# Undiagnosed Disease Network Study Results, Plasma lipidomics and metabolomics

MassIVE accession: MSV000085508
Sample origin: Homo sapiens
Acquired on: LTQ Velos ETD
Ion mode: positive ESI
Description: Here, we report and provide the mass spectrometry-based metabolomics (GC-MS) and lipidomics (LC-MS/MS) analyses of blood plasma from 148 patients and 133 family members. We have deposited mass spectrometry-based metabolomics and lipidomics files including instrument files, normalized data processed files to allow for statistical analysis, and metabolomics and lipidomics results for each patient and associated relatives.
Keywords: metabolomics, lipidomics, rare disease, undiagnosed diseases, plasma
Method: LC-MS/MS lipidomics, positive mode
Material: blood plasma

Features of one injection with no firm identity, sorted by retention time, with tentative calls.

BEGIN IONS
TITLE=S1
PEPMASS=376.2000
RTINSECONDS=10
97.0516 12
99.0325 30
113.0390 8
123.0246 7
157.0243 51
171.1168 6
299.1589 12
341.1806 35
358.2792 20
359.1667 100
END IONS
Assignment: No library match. No confident formula. Fragments with one fitting formula: 171.1168 C13H15+, 113.0390 C9H5+.

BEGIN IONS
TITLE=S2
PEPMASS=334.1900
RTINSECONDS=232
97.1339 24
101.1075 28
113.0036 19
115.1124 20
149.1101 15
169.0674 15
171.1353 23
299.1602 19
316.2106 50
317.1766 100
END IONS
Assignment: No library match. No confident formula. Fragments with one fitting formula: 115.1124 C7H15O+, 101.1075 C5H13N2+.

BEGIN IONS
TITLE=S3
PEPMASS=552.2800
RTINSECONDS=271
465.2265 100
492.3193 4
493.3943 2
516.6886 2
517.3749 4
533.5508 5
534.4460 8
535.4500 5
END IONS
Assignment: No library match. Tentative formulas, best first: C28H42NO10+ (29% of fragment height).

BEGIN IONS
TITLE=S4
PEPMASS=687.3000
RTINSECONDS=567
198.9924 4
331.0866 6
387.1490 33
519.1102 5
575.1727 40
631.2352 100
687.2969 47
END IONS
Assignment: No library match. Tentative formulas, best first: C34H48NaO13+ (93% of fragment height).

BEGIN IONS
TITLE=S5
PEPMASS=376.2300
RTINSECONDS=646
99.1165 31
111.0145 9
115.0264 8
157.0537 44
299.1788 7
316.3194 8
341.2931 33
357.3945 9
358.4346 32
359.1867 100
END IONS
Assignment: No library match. No confident formula. Fragments with one fitting formula: 99.1165 C7H15+.

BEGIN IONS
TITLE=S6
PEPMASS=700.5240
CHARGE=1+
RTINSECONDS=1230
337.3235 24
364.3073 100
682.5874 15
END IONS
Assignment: Ion formula probably C39H75NO7P+. This scan alone may not settle the call.

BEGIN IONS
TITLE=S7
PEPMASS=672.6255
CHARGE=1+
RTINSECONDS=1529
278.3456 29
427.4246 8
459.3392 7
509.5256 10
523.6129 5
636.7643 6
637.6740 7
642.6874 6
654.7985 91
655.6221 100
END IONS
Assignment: The ion is C42H83NNaO3+. This ion alone may not settle the call.

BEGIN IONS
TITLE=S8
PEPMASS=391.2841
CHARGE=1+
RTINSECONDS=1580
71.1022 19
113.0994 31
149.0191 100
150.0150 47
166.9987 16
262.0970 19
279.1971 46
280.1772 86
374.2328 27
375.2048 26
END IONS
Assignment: Ion formula probably C24H39O4+. Much of the strong signal is not assigned to this ion.
